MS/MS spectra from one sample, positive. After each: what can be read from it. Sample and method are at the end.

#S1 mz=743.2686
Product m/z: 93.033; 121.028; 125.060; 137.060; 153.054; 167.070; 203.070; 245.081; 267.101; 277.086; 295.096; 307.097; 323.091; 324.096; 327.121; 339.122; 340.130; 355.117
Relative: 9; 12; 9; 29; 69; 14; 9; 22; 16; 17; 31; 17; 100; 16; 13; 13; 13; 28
ann: C6H5O+; C7H5O2+; C7H9O2+; C8H9O2+; C8H9O3+; C9H11O3+; C12H11O3+; C14H13O4+; C17H15O3+; C18H13O3+; C18H15O4+; C19H15O4+; C19H15O5+; -; C19H19O5+; C20H19O5+; C20H20O5+•; C20H19O6+
Annotation: Tentative composition C41H43O13+. Another ion of the same compound would help confirm this. Eluted at 9.9 min.

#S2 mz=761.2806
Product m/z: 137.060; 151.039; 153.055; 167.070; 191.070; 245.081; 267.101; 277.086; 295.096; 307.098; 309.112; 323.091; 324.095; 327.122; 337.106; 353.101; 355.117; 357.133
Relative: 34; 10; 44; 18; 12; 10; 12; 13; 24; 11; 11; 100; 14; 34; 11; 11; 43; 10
ann: C8H9O2+; C8H7O3+; C8H9O3+; C9H11O3+; C11H11O3+; C14H13O4+; C17H15O3+; C18H13O3+; C18H15O4+; C19H15O4+; C19H17O4+; C19H15O5+; -; C19H19O5+; C20H17O5+; C20H17O6+; C20H19O6+; C20H21O6+
Annotation: Tentative composition C41H45O14+. Eluted at 10.0 min.

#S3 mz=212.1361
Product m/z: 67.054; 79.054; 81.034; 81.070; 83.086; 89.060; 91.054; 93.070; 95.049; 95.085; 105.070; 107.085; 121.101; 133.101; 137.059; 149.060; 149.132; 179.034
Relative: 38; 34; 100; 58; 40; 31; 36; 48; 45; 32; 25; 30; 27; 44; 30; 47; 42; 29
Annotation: Tentative composition C12H19O3+. What was isolated is the M+1 isotope of that ion. Eluted at 10.2 min.

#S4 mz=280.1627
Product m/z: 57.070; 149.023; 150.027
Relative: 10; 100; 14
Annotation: [M+H]+ of C16H22O4; a weak lead is Dibutyl phthalate, CCCCOC(=O)c1ccccc1C(=O)OCCCC or something close to it. Likely class: Benzene and substituted derivatives. What was isolated is the M+1 isotope of that ion. Eluted at 10.2 min.

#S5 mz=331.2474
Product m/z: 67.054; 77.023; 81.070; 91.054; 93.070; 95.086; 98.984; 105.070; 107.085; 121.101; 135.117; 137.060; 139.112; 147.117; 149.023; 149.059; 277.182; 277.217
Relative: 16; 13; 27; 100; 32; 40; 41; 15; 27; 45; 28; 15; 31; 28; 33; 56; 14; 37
ann: C5H7+; C2H5O3+; C6H9+; C7H7+; C7H9+; C7H11+; -; C8H9+; C8H11+; C9H13+; C10H15+; C8H9O2+; C9H15O+; C11H15+; -; C9H9O2+; -; C18H29O2+ (3 H2O lost)
Annotation: Ion C18H35O5+, likely [M+H]+ of C18H34O5; structure open. Eluted at 10.3 min.

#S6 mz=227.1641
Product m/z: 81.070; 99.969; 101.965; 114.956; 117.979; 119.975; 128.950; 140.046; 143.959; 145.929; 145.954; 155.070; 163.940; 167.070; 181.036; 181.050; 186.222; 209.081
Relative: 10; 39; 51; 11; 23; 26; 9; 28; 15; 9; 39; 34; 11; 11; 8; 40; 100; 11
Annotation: Ion C13H23O3+, likely [M+H]+ of C13H22O3; structure open. Eluted at 10.4 min.

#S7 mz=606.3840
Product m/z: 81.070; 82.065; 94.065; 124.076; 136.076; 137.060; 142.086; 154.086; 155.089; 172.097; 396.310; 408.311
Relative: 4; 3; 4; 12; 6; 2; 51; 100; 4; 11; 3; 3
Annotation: Candidate ion formulas, none certain: C30H56NO11+, score 0.55. If C30H56NO11+: assigned ions: 172.097 C8H14NO3+, 154.086 C8H12NO2+. Eluted at 10.5 min.

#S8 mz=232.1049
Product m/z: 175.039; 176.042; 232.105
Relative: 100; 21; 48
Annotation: Ion C14H15O3+, likely [M+H]+ of C14H14O3; structure open. What was isolated is the M+1 isotope of that ion. Eluted at 10.5 min.

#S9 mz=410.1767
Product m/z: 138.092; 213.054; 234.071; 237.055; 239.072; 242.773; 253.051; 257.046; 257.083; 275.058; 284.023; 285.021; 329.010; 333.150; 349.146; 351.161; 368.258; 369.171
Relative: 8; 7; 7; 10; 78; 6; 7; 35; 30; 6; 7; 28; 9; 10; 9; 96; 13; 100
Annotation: Fragments with one fitting formula: 138.092 C8H12NO+. Candidate ion formulas, none certain: C27H24NO3+, score 0.17. Eluted at 10.6 min.

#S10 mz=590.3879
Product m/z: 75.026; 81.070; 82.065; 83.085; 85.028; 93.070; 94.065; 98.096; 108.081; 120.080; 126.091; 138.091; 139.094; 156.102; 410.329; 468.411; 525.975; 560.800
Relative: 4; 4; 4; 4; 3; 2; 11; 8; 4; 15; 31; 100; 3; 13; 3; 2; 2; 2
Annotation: Fragments with one fitting formula: 120.080 C8H10N+, 98.096 C6H12N+, 94.065 C6H8N+. Candidate ion formulas, none certain: C30H56NO10+, score 0.19. Eluted at 10.6 min.

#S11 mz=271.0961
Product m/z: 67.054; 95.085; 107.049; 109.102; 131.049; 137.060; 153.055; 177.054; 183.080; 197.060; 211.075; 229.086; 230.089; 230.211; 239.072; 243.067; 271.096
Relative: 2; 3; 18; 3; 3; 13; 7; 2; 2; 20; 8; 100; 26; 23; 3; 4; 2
ann: -; -; C7H7O+; -; -; C8H9O2+; C8H9O3+; -; -; C13H9O2+ (C3H6O2 lost); C14H11O2+ (C2H4O2 lost); C14H13O3+ (C2H2O lost); -; -; -; -; precursor
Annotation: Ion C16H15O4+, likely [M+H]+ of C16H14O4; structure open. Eluted at 10.7 min.

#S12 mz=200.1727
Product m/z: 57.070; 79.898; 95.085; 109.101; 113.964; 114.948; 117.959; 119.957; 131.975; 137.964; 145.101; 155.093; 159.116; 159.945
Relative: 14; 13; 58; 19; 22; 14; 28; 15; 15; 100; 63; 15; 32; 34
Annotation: Tentative composition C12H23O2+. What was isolated is the M+1 isotope of that ion. Eluted at 10.8 min.

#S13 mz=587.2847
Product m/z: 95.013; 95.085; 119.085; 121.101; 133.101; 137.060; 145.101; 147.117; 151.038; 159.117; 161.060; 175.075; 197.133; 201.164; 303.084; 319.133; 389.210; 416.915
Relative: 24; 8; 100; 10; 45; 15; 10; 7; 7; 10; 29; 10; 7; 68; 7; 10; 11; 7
ann: C5H3O2+; C7H11+; C9H11+; C9H13+; C10H13+; C8H9O2+; C11H13+; C11H15+; C8H7O3+; C12H15+; C10H9O2+; C11H11O2+; C15H17+; C15H21+; C16H15O6+; C21H19O3+; C26H29O3+; -
Annotation: [M+H]+ of C32H42O10; a weak lead is Khivorin, CC(=O)OC1CC(OC(C)=O)C2(C)C(CC(OC(C)=O)C3(C)C2CCC2(C)C(c4ccoc4)OC(=O)C4OC423)C1(C)C or something close to it. Likely class: Prenol lipids. Eluted at 10.8 min.
Chance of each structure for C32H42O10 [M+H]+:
  Khivorin, CC(=O)OC1CC(OC(C)=O)C2(C)C(CC(OC(C)=O)C3(C)C2CCC2(C)C(c4ccoc4)OC(=O)C4OC423)C1(C)C (17%)
  none of these (83%)

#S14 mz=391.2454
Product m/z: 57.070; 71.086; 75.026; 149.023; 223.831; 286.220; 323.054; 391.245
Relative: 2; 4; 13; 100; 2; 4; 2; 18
ann: -; -; -; C8H5O3+; -; -; -; precursor
Annotation: Tentative composition C21H36NaO5+. Eluted at 10.8 min.

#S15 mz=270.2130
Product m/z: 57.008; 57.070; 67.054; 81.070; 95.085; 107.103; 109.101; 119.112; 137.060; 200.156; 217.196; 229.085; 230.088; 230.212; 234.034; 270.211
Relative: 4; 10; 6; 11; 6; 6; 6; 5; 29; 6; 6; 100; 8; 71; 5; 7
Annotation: Fragments with one fitting formula: 67.054 C5H7+, 57.070 C4H9+. Eluted at 10.8 min.

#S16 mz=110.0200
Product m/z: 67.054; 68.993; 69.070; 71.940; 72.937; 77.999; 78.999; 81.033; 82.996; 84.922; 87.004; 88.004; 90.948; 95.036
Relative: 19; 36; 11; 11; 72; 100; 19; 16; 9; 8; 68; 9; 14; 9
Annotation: Not annotated. Eluted at 11.0 min.

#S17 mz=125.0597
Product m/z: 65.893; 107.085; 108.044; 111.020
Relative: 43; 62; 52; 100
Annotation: Tentative composition C7H9O2+. Eluted at 11.3 min.

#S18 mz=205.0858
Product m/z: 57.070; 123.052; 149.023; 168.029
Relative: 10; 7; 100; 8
ann: C4H9+; -; C8H5O3+ (C4H8 lost); -
Annotation: The ion is C12H13O3+. Eluted at 12.6 min.
Chance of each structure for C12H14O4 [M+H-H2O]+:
  Diethyl phthalate, CCOC(=O)c1ccccc1C(=O)OCC (30%)
  Monobutyl phthalate, CCCCOC(=O)c1ccccc1C(=O)O (8%)
  none of these (62%)

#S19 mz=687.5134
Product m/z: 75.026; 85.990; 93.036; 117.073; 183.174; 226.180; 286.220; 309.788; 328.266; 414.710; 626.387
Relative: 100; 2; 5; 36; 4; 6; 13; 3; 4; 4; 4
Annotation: Candidate ion formulas, none certain: C41H71N2O4S+, score 0.12. Eluted at 13.1 min.

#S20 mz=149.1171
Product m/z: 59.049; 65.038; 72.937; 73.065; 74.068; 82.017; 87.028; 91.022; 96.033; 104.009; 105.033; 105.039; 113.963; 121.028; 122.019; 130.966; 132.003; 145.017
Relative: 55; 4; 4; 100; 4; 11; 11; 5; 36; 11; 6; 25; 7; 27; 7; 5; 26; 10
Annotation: Ion C7H17O3+, likely [M+H]+ of C7H16O3; structure open. Eluted at 14.7 min.

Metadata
Listed for the study as a whole: Bacteria, Fungi
Acquired on: Q Exactive Plus
Study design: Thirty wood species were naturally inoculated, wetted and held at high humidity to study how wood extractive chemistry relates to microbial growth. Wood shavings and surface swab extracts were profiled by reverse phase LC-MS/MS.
Material: wood shavings extract
Extract: 50% methanol soak
Method: reverse phase LC-MS/MS, Q Exactive Plus
Project: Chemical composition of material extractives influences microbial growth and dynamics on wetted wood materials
Keywords: metabolomics, built environment, wood
